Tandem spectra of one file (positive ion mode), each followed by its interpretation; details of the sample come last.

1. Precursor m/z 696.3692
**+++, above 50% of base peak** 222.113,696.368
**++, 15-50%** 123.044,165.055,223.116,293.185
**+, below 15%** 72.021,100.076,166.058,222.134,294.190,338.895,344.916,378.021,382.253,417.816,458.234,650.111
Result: Likely formula C37H50N4O9 ([M+H]+, ion C37H51N4O9+). Likely class: Phenols. The selected precursor is its M+1 isotope peak. Observed at 1.4 min.

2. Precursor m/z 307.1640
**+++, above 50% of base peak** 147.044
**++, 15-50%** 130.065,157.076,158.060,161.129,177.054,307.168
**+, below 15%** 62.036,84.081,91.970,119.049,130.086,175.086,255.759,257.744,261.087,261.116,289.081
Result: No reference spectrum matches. Ranked ion formulas (unconfirmed): C16H23N2O4+ (74% of fragment height). By mass alone: 157.076 C10H9N2+, 130.065 C9H8N+, 84.081 C5H10N+. Often a marker: 130.065 (indole methylene); isomers are possible. Observed at 1.0 min.

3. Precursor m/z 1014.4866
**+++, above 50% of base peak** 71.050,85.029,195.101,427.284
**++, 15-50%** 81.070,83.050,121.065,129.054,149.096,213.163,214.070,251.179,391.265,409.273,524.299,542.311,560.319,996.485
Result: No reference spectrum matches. Formula: undetermined. By mass alone: 85.029 C4H5O2+, 83.050 C5H7O+, 81.070 C6H9+, 71.050 C4H7O+. Observed at 2.0 min.

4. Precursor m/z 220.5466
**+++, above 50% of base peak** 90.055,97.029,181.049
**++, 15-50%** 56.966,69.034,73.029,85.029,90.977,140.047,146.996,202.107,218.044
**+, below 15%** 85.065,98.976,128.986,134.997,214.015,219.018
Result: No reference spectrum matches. Formula: undetermined. Observed at 0.6 min.

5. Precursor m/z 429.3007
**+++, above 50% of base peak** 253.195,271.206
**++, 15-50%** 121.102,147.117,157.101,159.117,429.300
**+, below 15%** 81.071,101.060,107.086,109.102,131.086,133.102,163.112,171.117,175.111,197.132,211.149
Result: Likely formula C27H40O4 ([M+H]+, ion C27H41O4+). Likely class: Steroids and steroid derivatives. Observed at 2.7 min.
Assigned peaks: 81.071 C6H9+ | 101.060 C5H9O2+ | 107.086 C8H11+ | 109.102 C8H13+ | 121.102 C9H13+ | 131.086 C10H11+ | 133.102 C10H13+ | 147.117 C11H15+ | 157.101 C12H13+ | 159.117 C12H15+ | 163.112 C11H15O+ | 171.117 C13H15+ | 175.111 C12H15O+ | 197.132 C15H17+ | 211.149 C16H19+ | 253.195 C19H25+ | 271.206 C19H27O+ | 429.300 C27H41O4+ precursor

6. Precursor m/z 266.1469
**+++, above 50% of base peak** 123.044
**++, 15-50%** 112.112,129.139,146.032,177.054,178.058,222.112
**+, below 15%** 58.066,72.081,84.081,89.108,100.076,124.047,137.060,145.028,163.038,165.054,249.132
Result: Composition C15H21O4+; not identified further. The selected precursor is its M+1 isotope peak. Observed at 0.8 min.

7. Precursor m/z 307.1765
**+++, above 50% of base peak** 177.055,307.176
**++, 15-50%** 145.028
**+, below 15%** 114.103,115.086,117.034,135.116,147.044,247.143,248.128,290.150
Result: [M+H]+ of C15H22N4O3, probably Feruloyl agmatine, COc1cc(C=CC(=O)NCCCCNC(=N)N)ccc1O. Likely class: Cinnamic acids and derivatives. Observed at 1.1 min.
Assigned peaks: 114.103 C5H12N3+ | 145.028 C9H5O2+ | 147.044 C9H7O2+ coumaroyl acylium | 177.055 C10H9O3+ feruloyl acylium | 247.143 C14H19N2O2+ (CH4N2O lost) | 290.150 C15H20N3O3+ (NH3 lost) | 307.176 C15H23N4O3+ precursor
Ranked candidates for C15H22N4O3 [M+H]+: Feruloyl agmatine, COc1cc(C=CC(=O)NCCCCNC(=N)N)ccc1O: 77% | other: 23%

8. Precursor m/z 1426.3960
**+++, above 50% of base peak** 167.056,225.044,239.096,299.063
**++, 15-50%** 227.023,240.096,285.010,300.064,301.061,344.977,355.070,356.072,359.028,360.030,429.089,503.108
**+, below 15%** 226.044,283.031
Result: Likely siloxane background ion. Observed at 7.8 min.

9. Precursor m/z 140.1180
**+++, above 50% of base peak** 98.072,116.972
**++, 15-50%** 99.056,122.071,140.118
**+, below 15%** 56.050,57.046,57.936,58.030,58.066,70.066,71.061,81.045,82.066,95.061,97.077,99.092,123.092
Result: Composition C7H14N3+; not identified further. Observed at 7.2 min.

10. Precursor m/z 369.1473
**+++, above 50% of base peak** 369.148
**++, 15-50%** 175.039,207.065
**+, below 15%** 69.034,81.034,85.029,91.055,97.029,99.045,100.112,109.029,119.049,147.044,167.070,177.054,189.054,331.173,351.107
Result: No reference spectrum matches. Ranked ion formulas (unconfirmed): C17H25N2O5S+ (87% of fragment height). By mass alone: 91.055 C7H7+, 85.029 C4H5O2+, 81.034 C5H5O+. Observed at 1.7 min.

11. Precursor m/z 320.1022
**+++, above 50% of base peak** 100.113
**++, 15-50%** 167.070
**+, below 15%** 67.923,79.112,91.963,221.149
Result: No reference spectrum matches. Ranked ion formulas (unconfirmed): C9H24NO7P2+ (66% of fragment height); C18H14N3O3+ (66% of fragment height). By mass alone: 100.113 C6H14N+. Observed at 1.6 min.

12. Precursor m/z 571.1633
**+++, above 50% of base peak** 409.109,571.162
**+, below 15%** 185.042,194.852,203.052,249.233,258.922,273.229,284.975,370.751,391.098,391.408,392.666,419.219,452.693
Result: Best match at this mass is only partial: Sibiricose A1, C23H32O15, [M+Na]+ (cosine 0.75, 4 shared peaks). Formula: undetermined. Precursor loses C6H10O5 to 409.109. Observed at 1.1 min.

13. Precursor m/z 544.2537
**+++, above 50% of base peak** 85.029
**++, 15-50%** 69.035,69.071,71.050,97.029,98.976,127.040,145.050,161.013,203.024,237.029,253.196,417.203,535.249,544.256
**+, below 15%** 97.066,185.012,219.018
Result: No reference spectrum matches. Formula: undetermined. By mass alone: 127.040 C6H7O3+, 97.066 C6H9O+, 97.029 C5H5O2+, 85.029 C4H5O2+, 71.050 C4H7O+, 69.071 C5H9+, 69.035 C4H5O+. Observed at 2.2 min.

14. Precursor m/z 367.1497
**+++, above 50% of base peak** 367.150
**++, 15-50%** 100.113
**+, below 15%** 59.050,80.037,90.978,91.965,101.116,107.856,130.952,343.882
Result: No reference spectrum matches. Ranked ion formulas (unconfirmed): C17H23N2O7+ (44% of fragment height). By mass alone: 100.113 C6H14N+, 59.050 C3H7O+. Observed at 2.3 min.

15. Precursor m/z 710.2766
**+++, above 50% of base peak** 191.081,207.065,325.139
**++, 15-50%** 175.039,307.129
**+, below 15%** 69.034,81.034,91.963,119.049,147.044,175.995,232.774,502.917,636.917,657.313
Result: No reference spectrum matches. Formula: undetermined. By mass alone: 81.034 C5H5O+, 69.034 C4H5O+. Observed at 1.6 min.

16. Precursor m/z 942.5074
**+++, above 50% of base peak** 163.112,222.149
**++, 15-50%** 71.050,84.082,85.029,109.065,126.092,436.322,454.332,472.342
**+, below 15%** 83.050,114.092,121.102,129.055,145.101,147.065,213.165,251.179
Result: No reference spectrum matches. Formula: undetermined. By mass alone: 145.101 C11H13+, 121.102 C9H13+, 109.065 C7H9O+, 85.029 C4H5O2+, 84.082 C5H10N+, 83.050 C5H7O+, 71.050 C4H7O+. Often a marker: 84.082 (lysine or pipecolate immonium); isomers are possible. Observed at 2.4 min.

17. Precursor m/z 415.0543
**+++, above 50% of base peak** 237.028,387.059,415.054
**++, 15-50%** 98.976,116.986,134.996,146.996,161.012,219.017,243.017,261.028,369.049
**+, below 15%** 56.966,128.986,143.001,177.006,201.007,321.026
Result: Likely metal adduct ion. Observed at 0.6 min.

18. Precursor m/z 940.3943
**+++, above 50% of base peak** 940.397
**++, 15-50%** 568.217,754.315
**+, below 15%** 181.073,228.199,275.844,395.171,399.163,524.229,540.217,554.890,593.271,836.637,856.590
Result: Likely formula C48H55N9O10 ([M+Na]+, ion C48H55N9NaO10+). Another ion of the same compound would help confirm this. Observed at 2.6 min.

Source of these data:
Organism: Solanum tuberosum
MS platform: Orbitrap
Run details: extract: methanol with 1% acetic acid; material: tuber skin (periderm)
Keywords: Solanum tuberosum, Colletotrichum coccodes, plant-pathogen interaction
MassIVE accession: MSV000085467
